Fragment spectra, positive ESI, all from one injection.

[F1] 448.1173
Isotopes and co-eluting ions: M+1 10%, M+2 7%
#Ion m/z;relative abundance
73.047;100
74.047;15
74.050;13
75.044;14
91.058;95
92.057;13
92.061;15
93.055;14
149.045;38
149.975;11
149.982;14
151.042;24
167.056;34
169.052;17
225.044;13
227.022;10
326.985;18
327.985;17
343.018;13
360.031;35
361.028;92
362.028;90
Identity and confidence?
Reads as metal adduct ion. tR 24 s. Collision energy 35.

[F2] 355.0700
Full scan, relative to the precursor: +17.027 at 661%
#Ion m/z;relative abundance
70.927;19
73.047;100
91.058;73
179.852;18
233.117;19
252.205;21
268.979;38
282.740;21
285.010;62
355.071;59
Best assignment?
Reads as siloxane background ion. tR 16 s. Collision energy 35.

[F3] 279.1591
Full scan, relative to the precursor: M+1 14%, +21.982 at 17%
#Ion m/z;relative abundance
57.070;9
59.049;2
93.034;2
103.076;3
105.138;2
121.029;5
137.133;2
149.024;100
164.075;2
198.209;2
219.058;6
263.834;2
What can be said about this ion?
[M+H]+ of C16H22O4; probably Dibutyl phthalate, CCCCOC(=O)c1ccccc1C(=O)OCCCC or a near isomer. tR 20 s. Collision energy 35.
Fragment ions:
149.024: C8H5O3+
121.029: C7H5O2+
57.070: C4H9+
Chance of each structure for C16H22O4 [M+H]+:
Dibutyl phthalate, CCCCOC(=O)c1ccccc1C(=O)OCCCC: 0.81
Diisobutyl phthalate, CC(C)COC(=O)c1ccccc1C(=O)OCC(C)C: 0.06
other: 0.13

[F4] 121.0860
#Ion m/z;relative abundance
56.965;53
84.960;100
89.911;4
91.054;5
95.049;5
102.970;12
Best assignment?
Ion formula probably C5H13O3+. Another ion of the same compound would help confirm this. Much of the strong signal is not assigned to this ion. The spectrum may be mixed. tR 24 s. Collision energy 35.

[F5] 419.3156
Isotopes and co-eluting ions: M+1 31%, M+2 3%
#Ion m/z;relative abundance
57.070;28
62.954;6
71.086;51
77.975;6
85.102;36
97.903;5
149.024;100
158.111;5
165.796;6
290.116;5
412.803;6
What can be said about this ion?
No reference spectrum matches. Ranked ion formulas (unconfirmed): C26H43O4+ 0.81. If right, neutral C26H42O4, [M+H]+. Under C26H43O4+: assigned ions: 149.024 C8H5O3+, 85.102 C6H13+, 71.086 C5H11+, 57.070 C4H9+. tR 26 s. Collision energy 35.

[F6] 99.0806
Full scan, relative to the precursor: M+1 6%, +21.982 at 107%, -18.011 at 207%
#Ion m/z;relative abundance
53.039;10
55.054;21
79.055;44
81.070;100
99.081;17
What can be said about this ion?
C6H11O+; most likely C6H10O as [M+H]+. No structure assigned. tR 18 s. Collision energy 35.
Fragment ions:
99.081: C6H11O+ precursor
81.070: C6H9+ loss of H2O
55.054: C4H7+ loss of C2H4O
53.039: C4H5+ loss of C2H6O
Chance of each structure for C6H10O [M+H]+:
Cyclohexanone, O=C1CCCCC1: 0.21
3-methylcyclopentanone, CC1CCC(=O)C1: 0.08
4-hexen-3-one, CC=CC(=O)CC: 0.07
other: 0.64

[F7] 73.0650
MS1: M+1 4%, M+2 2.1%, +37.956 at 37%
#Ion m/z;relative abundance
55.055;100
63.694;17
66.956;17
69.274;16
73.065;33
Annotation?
The ion is C4H9O+. A better scan would help confirm this. tR 24 s. Collision energy 35.
Fragment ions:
73.065: C4H9O+ precursor
55.055: C4H7+ loss of H2O
Chance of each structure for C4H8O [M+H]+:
2-methylpropanal, CC(C)C=O: 0.13
Butanone, CCC(C)=O: 0.06
Butanal, CCCC=O: 0.03
other: 0.78

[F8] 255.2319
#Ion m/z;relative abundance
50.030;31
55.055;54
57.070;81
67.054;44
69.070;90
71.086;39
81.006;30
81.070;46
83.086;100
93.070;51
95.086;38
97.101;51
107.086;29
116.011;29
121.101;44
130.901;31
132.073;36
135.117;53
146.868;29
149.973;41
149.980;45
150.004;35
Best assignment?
Tentatively the lipid FA 16:1 (C16H30O2, [M+H]+). The spectrum may be mixed. tR 18 s. Collision energy 35.
Fragment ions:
135.117: C10H15+
121.101: C9H13+
107.086: C8H11+
97.101: C7H13+
95.086: C7H11+
93.070: C7H9+
83.086: C6H11+
81.070: C6H9+
71.086: C5H11+
69.070: C5H9+
67.054: C5H7+
57.070: C4H9+
55.055: C4H7+

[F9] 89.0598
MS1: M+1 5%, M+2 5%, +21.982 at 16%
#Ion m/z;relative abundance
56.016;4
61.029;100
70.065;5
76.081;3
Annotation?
C4H9O2+; most likely C4H8O2 as [M+H]+. No structure assigned. tR 21 s. Collision energy 35.
Fragment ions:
61.029: C2H5O2+ loss of C2H4
Chance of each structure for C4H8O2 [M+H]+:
Ethyl acetate, CCOC(C)=O: 0.32
Isopropyl formate, CC(C)OC=O: 0.08
1,3-Dioxane, C1COCOC1: 0.04
other: 0.56

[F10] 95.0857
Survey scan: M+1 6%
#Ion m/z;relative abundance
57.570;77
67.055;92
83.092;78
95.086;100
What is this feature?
Ion formula probably C7H11+. A better scan would help confirm this. tR 20 s. Collision energy 35.

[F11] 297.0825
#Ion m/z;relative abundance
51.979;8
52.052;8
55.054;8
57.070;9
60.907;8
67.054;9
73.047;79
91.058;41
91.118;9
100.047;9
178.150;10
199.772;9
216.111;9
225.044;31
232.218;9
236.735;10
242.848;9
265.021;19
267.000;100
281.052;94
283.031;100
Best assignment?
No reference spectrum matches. Formula: undetermined. Low-mass fragments fit 67.054 C5H7+, 57.070 C4H9+, 55.054 C4H7+. The spectrum may be mixed. tR 21 s. Collision energy 35.

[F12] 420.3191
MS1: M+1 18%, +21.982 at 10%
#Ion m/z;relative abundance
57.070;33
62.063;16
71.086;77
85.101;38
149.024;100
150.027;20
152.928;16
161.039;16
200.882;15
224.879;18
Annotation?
[M+H]+ of C26H42O4; a weak lead is Diisononyl phthalate, CC(C)CCCCCCOC(=O)c1ccccc1C(=O)OCCCCCCC(C)C or something close to it. Likely class: Benzene and substituted derivatives. The selected precursor is its M+1 isotope peak. tR 17 s. Collision energy 35.

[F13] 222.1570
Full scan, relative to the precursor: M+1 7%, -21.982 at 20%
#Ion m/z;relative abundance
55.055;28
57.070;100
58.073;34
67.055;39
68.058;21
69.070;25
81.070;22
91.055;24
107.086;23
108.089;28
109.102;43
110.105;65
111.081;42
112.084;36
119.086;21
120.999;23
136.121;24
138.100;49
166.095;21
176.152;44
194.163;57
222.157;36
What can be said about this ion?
The ion is C14H21O2+. The selected precursor is its M+1 isotope peak. tR 24 s. Collision energy 35.

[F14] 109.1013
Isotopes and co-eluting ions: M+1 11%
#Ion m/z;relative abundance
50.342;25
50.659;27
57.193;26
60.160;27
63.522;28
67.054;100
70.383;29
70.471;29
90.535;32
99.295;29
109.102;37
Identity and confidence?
The ion is C8H13+. A better scan would help confirm this. Much of the strong signal is not assigned to this ion. tR 21 s. Collision energy 35.

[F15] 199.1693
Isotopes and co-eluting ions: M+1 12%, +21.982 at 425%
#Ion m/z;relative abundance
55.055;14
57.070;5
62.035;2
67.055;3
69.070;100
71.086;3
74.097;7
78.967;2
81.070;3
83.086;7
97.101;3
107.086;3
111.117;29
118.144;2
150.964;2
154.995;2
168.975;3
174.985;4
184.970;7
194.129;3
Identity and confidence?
C12H23O2+; most likely C12H22O2 as [M+H]+. No structure assigned. tR 23 s. Collision energy 35.
Fragment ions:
111.117: C8H15+ loss of C4H8O2
83.086: C6H11+
69.070: C5H9+
57.070: C4H9+
55.055: C4H7+

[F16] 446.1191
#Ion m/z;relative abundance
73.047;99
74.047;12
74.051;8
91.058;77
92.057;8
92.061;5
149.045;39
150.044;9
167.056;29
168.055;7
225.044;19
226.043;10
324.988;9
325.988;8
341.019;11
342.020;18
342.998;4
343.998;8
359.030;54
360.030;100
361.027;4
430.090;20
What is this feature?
Reads as siloxane background ion. tR 17 s. Collision energy 35.

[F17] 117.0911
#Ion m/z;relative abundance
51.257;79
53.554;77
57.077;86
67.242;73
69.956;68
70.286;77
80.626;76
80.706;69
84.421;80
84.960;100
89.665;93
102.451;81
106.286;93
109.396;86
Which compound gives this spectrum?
C6H13O2+; most likely C6H12O2 as [M+H]+. No structure assigned. Much of the strong signal is not assigned to this ion. The spectrum may be mixed. tR 25 s. Collision energy 35.

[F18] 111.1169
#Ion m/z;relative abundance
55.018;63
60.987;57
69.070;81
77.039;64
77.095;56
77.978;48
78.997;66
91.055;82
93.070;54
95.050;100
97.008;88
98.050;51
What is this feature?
The ion is C8H15+. Much of the strong signal is not assigned to this ion. The spectrum may be mixed. tR 21 s. Collision energy 35.

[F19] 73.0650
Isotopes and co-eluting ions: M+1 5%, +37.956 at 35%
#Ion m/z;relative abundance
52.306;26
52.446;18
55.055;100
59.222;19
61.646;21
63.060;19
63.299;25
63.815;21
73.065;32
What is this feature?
The ion is C4H9O+. Much of the strong signal is not assigned to this ion. tR 19 s. Collision energy 35.

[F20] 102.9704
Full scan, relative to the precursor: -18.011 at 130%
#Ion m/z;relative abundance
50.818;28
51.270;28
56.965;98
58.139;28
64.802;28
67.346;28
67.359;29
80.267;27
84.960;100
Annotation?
Reads as inorganic or metal-containing ion. tR 25 s. Collision energy 35.

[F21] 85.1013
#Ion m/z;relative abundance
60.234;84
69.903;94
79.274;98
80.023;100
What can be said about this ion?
The ion is C6H13+. A better scan would help confirm this. Much of the strong signal is not assigned to this ion. The spectrum may be mixed. tR 21 s. Collision energy 35.

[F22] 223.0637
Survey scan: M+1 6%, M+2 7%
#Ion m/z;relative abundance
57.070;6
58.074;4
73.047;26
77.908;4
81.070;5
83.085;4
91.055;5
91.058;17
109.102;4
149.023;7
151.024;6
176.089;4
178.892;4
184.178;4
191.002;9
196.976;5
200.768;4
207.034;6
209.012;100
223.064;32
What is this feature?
Reads as metal adduct ion. tR 23 s. Collision energy 35.

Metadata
Source: Vibrio cholerae
Mass spectrometer: Thermo Fusion Orbitrap
Sample: strain: N16961 background; material: bacterial cells; method: rp pos; factor: mutanat; sample source: Bacterial origin
Dataset: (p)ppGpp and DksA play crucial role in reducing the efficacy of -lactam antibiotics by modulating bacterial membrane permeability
